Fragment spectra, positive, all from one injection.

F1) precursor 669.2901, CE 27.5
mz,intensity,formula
67.0548,89,C5H7+
79.0545,114,C6H7+
81.0339,197,C5H5O+
81.0702,105,C6H9+
91.0543,88,C7H7+
93.0702,76,C7H9+
95.0494,71,C6H7O+
449.1974,62,
507.2382,60,C30H35O7+
527.3707,178,
528.3752,231,
535.2338,123,C31H35O8+
563.2274,164,C32H35O9+
669.2898,999,C36H45O12+ precursor
Tentative composition C36H45O12+.

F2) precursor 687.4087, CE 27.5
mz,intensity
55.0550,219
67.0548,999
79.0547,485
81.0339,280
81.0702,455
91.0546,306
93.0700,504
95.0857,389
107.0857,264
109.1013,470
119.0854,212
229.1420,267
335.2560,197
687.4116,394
Fragments with one fitting formula: 119.0854 C9H11+, 109.1013 C8H13+, 107.0857 C8H11+, 95.0857 C7H11+, 93.0700 C7H9+, 91.0546 C7H7+, 81.0702 C6H9+, 81.0339 C5H5O+, 79.0547 C6H7+.

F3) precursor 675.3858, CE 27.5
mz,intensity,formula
55.0550,351,C4H7+
57.0707,100,C4H9+
69.0705,310,C5H9+
79.0546,114,C6H7+
81.0339,613,C5H5O+
81.0703,141,C6H9+
83.0860,311,C6H11+
91.0546,145,C7H7+
95.0493,155,C6H7O+
97.1014,135,C7H13+
98.9845,187,H4O4P+
105.0700,107,C8H9+
193.1217,97,C12H17O2+
503.3716,999,C31H51O5+
Tentative composition C34H60O11P+.

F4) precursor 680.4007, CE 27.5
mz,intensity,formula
79.0546,105,C6H7+
91.0544,107,C7H7+
93.0700,185,C7H9+
105.0699,126,C8H9+
107.0856,350,C8H11+
119.0853,178,C9H11+
131.0851,111,C10H11+
133.1008,160,C10H13+
135.1164,95,C10H15+
147.1163,111,C11H15+
383.2564,169,C25H35O3+
437.3031,125,C29H41O3+
455.3137,999,C29H43O4+
465.2844,100,C26H41O7+
Likely formula C36H54O11 ([M+NH4]+, ion C36H58NO11+).

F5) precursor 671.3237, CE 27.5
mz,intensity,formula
57.0343,7,
68.0642,8,
81.0705,10,
119.0851,10,
161.8290,8,
165.0907,10,
185.0418,9,
509.2703,307,C25H42NaO9+
671.3227,999,C31H52NaO14+ precursor
Tentative composition C31H52NaO14+.
Candidates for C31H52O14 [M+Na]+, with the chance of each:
- 12% CCC(C=C(C)C1CC(OC)CC(O)C(C)(C)C2=CC(O)CC(CC(O)C(OC3OC(CO)C(O)C(O)C3O)C(=O)O1)O2)CO (in silico)
- 88% not listed

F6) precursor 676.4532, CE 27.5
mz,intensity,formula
60.0814,88,C3H10N+
71.0735,38,
86.0968,467,C5H12N+
98.9843,36,
104.1071,28,
124.9996,326,C2H6O4P+
184.0728,999,C5H15NO4P+
676.4521,134,C35H67NO9P+ precursor
Tentative composition C35H67NO9P+.

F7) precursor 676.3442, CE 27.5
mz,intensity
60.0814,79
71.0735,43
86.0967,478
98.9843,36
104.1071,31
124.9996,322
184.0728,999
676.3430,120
Fragments with one fitting formula: 86.0967 C5H12N+. Tentative formulas, best first: C37H51NNaO9+, score 0.45.

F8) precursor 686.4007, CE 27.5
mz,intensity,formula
55.0549,203,C4H7+
67.0548,452,C5H7+
69.0704,93,C5H9+
79.0546,225,C6H7+
81.0702,389,C6H9+
83.0860,85,C6H11+
91.0542,160,C7H7+
93.0701,211,C7H9+
95.0857,244,C7H11+
105.0701,113,C8H9+
107.0856,140,C8H11+
109.1012,137,C8H13+
121.1011,86,C9H13+
545.3814,999,
Tentative composition C35H61NO10P+.

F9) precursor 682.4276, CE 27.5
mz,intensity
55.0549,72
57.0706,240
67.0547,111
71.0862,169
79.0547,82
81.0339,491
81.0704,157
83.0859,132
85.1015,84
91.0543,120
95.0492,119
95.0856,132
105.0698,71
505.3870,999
Fragments with one fitting formula: 105.0698 C8H9+, 95.0856 C7H11+, 95.0492 C6H7O+, 91.0543 C7H7+, 85.1015 C6H13+, 83.0859 C6H11+, 81.0704 C6H9+, 81.0339 C5H5O+, 79.0547 C6H7+, 67.0547 C5H7+. Tentative formulas, best first: C33H65NO11P+, score 0.43; C38H61NNaO8+, score 0.10.

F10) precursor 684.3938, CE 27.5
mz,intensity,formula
67.0548,410,C5H7+
79.0546,659,C6H7+
81.0703,358,C6H9+
91.0544,486,C7H7+
93.0701,646,C7H9+
95.0493,208,C6H7O+
95.0857,255,C7H11+
105.0700,396,C8H9+
119.0854,254,C9H11+
129.0697,161,C10H9+
147.1164,347,C11H15+
171.1163,215,C13H15+
281.1737,372,C16H25O4+
487.3036,999,C29H43O6+
Likely formula C35H54O12 ([M+NH4]+, ion C35H58NO12+).

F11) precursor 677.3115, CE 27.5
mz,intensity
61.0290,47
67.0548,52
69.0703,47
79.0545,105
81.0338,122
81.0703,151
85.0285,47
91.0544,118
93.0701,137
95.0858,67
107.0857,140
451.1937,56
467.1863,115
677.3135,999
Fragments with one fitting formula: 107.0857 C8H11+, 95.0858 C7H11+, 93.0701 C7H9+, 91.0544 C7H7+, 85.0285 C4H5O2+, 81.0703 C6H9+, 81.0338 C5H5O+, 79.0545 C6H7+, 69.0703 C5H9+.

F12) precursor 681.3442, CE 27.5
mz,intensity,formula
61.0290,49,C2H5O2+
67.0549,39,C5H7+
69.0339,35,C4H5O+
73.0290,42,C3H5O2+
81.0340,39,C5H5O+
81.0702,62,C6H9+
85.0287,70,C4H5O2+
91.0544,47,C7H7+
93.0702,48,C7H9+
97.0284,42,C5H5O2+
105.0699,36,C8H9+
453.2066,66,
469.2034,95,C21H34NaO10+
681.3436,999,C33H54NaO13+ precursor
Likely formula C33H54O13 ([M+Na]+, ion C33H54NaO13+).

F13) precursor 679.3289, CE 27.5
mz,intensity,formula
61.0291,46,C2H5O2+
79.0548,47,C6H7+
81.0338,59,C5H5O+
81.0703,47,C6H9+
85.0287,66,C4H5O2+
91.0545,68,C7H7+
93.0701,47,C7H9+
105.0700,51,C8H9+
119.0851,51,C9H11+
451.1920,86,C21H32NaO9+
453.2969,58,C27H42NaO4+
454.3010,52,
469.2011,75,
679.3273,999,C33H52NaO13+ precursor
Tentative composition C33H52NaO13+.

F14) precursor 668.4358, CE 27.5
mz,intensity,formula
81.0703,488,C6H9+
93.0700,503,C7H9+
95.0856,626,C7H11+
107.0856,759,C8H11+
109.1013,615,C8H13+
119.0854,741,C9H11+
121.1010,639,C9H13+
133.1009,680,C10H13+
145.1008,504,C11H13+
159.1163,571,C12H15+
443.3498,549,
453.3353,999,
471.3466,578,C30H47O4+
489.3568,477,C30H49O5+
Likely formula C36H58O10 ([M+NH4]+, ion C36H62NO10+).
Candidates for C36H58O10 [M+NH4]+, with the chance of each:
- 12% Pedunculoside, CC1CCC2(C(=O)OC3OC(CO)C(O)C(O)C3O)CCC3(C)C(=CCC4C5(C)CCC(O)C(C)(CO)C5CCC43C)C2C1(C)O
- 88% not listed

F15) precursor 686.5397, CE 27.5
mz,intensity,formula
57.0706,450,C4H9+
69.0705,100,C5H9+
71.0862,382,C5H11+
73.0652,56,C4H9O+
81.0703,73,C6H9+
85.1015,241,C6H13+
87.0445,55,C4H7O2+
89.0600,999,C4H9O2+
95.0856,56,C7H11+
133.0856,318,C6H13O3+
177.1115,165,C8H17O4+
225.0403,62,
290.1248,55,
669.5040,98,
Tentatively CCCCCCCCCCCCCCCOCCOCCOCCOCCOCCOCCOCCOCCOCCOCCO or a related isomer (C35H72O11, [M+NH4]+).
Candidates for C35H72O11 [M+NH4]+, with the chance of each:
- 40% CCCCCCCCCCCCCCCOCCOCCOCCOCCOCCOCCOCCOCCOCCOCCO
- 60% not listed

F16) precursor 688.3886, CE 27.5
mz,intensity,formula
67.0548,617,C5H7+
79.0546,840,C6H7+
81.0339,780,C5H5O+
81.0702,680,C6H9+
91.0544,786,C7H7+
93.0701,679,C7H9+
95.0493,448,C6H7O+
105.0700,538,C8H9+
119.0854,409,C9H11+
147.1164,398,C11H15+
193.1215,356,C12H17O2+
281.1735,368,C16H25O4+
473.2879,999,
491.2984,654,C28H43O7+
Likely formula C34H54O13 ([M+NH4]+, ion C34H58NO13+).

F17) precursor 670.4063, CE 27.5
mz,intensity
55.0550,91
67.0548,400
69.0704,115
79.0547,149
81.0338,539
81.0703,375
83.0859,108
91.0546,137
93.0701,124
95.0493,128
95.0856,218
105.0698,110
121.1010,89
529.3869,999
Precursor loses C2H8NO4P to 529.3869. Fragments with one fitting formula: 121.1010 C9H13+, 105.0698 C8H9+, 95.0856 C7H11+, 95.0493 C6H7O+, 93.0701 C7H9+, 91.0546 C7H7+, 83.0859 C6H11+, 81.0703 C6H9+, 81.0338 C5H5O+, 79.0547 C6H7+, 69.0704 C5H9+.

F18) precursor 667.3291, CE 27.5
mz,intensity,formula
67.0549,88,C5H7+
81.0703,84,C6H9+
85.0288,88,C4H5O2+
93.0699,122,C7H9+
95.0856,83,C7H11+
105.0699,115,C8H9+
107.0858,134,C8H11+
119.0855,94,C9H11+
121.1013,99,C9H13+
133.1010,81,C10H13+
439.1917,107,
441.3297,86,
469.2023,112,C21H34NaO10+
667.3279,999,C32H52NaO13+ precursor
Tentative composition C32H52NaO13+.

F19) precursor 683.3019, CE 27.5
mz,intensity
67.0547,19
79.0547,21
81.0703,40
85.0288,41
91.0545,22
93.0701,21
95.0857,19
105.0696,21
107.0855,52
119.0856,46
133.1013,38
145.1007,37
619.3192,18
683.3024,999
Fragments with one fitting formula: 145.1007 C11H13+, 133.1013 C10H13+, 119.0856 C9H11+, 107.0855 C8H11+, 105.0696 C8H9+, 95.0857 C7H11+, 93.0701 C7H9+, 91.0545 C7H7+, 85.0288 C4H5O2+, 81.0703 C6H9+, 79.0547 C6H7+, 67.0547 C5H7+.

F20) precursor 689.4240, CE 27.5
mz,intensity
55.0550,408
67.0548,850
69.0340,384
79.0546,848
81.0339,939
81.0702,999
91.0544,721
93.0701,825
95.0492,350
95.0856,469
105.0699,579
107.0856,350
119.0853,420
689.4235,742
Fragments with one fitting formula: 119.0853 C9H11+, 107.0856 C8H11+, 105.0699 C8H9+, 95.0856 C7H11+, 95.0492 C6H7O+, 93.0701 C7H9+, 91.0544 C7H7+, 81.0702 C6H9+, 81.0339 C5H5O+, 79.0546 C6H7+, 69.0340 C4H5O+.

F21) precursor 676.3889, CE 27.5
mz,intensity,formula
67.0548,609,C5H7+
79.0546,450,C6H7+
81.0339,679,C5H5O+
81.0702,806,C6H9+
83.0859,326,C6H11+
91.0545,480,C7H7+
93.0701,598,C7H9+
95.0494,304,C6H7O+
107.0857,308,C8H11+
193.1217,379,C12H17O2+
211.1324,383,C12H19O3+
269.1736,493,C15H25O4+
461.2887,607,
479.2987,999,C27H43O7+
Likely formula C33H54O13 ([M+NH4]+, ion C33H58NO13+).

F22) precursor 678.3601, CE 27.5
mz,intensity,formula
60.0814,79,C3H10N+
71.0734,40,
86.0967,460,C5H12N+
98.9842,36,
104.1070,33,
124.9995,314,C2H6O4P+
184.0727,999,C5H15NO4P+
678.3588,149,C32H57NO12P+ precursor
Tentative composition C32H57NO12P+.

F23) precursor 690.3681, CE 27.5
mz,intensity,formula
67.0548,323,C5H7+
79.0546,301,C6H7+
81.0703,938,C6H9+
91.0545,330,C7H7+
93.0701,367,C7H9+
105.0700,404,C8H9+
119.0854,344,C9H11+
121.1011,274,C9H13+
123.1166,332,C9H15+
147.1164,620,C11H15+
267.1581,559,C15H23O4+
283.1531,698,C15H23O5+
285.1686,428,C15H25O5+
493.2782,999,C27H41O8+
Likely formula C33H52O14 ([M+NH4]+, ion C33H56NO14+).

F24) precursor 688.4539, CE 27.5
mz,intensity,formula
55.0549,20,
60.0815,81,C3H10N+
67.0549,87,C5H7+
71.0733,48,
81.0704,20,
86.0967,419,C5H12N+
95.0858,39,
104.1068,37,
109.1011,51,C8H13+
124.9996,299,C2H6O4P+
184.0728,999,C5H15NO4P+
491.3698,51,
688.4543,124,C36H67NO9P+ precursor
Tentative composition C36H67NO9P+.

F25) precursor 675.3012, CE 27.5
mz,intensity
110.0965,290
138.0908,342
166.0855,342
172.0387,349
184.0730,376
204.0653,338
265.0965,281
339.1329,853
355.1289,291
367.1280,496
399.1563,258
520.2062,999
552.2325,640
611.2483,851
Fragments with one fitting formula: 138.0908 C8H12NO+, 110.0965 C7H12N+. Tentative formulas, best first: C37H47N4O4S2+, score 0.24.

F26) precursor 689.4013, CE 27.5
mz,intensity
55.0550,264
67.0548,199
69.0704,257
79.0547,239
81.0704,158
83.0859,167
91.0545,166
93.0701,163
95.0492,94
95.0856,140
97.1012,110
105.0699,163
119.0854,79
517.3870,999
Fragments with one fitting formula: 119.0854 C9H11+, 105.0699 C8H9+, 97.1012 C7H13+, 95.0856 C7H11+, 95.0492 C6H7O+, 93.0701 C7H9+, 91.0545 C7H7+, 83.0859 C6H11+, 81.0704 C6H9+, 79.0547 C6H7+. Tentative formulas, best first: C35H62O11P+, score 0.23.

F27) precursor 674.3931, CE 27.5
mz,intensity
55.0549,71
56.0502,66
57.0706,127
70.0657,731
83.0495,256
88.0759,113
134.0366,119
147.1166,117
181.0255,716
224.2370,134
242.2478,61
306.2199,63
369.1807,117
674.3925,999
Fragments with one fitting formula: 147.1166 C11H15+, 88.0759 C4H10NO+, 83.0495 C5H7O+.

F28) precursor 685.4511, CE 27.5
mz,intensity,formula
57.0706,477,C4H9+
67.0548,347,C5H7+
71.0860,252,C5H11+
79.0546,238,C6H7+
81.0339,786,C5H5O+
81.0703,338,C6H9+
83.0495,275,C5H7O+
83.0860,266,C6H11+
95.0492,245,C6H7O+
95.0857,330,C7H11+
193.1217,326,C12H17O2+
211.1323,380,C12H19O3+
313.2727,480,C19H37O3+
523.3975,999,C31H55O6+
Tentative composition C37H65O11+.

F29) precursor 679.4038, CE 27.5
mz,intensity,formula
67.0548,918,C5H7+
79.0546,625,C6H7+
81.0340,809,C5H5O+
81.0703,673,C6H9+
91.0545,999,C7H7+
93.0701,772,C7H9+
95.0858,670,C7H11+
107.0858,394,C8H11+
109.1012,382,C8H13+
119.0854,952,C9H11+
137.0957,413,C9H13O+
335.2565,587,
517.3488,440,
661.3909,304,
Tentative composition C37H59O11+.

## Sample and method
Organism listed for the study: Nerium oleander
MS platform: Q Exactive
Title: Reference metabolome of Nerium oleander, several tissues, redundant spectra removed
